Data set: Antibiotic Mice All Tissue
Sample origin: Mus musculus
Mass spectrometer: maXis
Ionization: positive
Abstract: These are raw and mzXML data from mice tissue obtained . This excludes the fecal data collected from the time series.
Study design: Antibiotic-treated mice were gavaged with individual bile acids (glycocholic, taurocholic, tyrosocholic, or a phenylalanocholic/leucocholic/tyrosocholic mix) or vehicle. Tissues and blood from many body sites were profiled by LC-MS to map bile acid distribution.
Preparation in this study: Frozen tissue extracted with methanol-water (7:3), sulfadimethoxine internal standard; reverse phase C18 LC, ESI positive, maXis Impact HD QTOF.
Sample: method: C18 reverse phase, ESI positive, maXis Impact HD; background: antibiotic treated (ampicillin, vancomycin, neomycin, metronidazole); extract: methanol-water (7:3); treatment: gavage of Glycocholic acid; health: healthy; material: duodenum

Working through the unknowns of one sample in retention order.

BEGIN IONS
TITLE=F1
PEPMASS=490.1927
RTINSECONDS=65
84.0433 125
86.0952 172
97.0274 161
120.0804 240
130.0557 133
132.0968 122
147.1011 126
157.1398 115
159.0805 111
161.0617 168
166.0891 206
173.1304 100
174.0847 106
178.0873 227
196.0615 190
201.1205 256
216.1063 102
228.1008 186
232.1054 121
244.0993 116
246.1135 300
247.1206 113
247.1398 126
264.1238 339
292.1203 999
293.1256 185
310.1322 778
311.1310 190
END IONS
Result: Mass differences fit C12H20O10 to 166.0891. Small ions: 147.1011 C7H15O3+, 120.0804 C8H10N+, 84.0433 C4H6NO+.

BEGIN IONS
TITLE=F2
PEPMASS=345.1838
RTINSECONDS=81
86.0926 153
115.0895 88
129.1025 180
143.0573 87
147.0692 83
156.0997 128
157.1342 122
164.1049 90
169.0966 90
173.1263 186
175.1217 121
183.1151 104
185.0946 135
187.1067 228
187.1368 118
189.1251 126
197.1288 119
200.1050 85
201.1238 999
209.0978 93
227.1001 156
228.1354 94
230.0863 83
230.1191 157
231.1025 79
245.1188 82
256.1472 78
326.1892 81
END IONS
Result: Small ions: 169.0966 C8H13N2O2+.

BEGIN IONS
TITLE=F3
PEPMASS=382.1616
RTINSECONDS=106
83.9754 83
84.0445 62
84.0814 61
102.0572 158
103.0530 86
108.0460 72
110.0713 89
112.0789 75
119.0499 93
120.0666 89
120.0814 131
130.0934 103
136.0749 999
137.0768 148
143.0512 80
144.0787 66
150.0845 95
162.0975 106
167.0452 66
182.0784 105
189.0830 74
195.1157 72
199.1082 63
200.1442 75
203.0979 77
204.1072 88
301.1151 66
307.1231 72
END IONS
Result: Small ions: 136.0749 C8H10NO+, 103.0530 C8H7+, 84.0445 C4H6NO+.
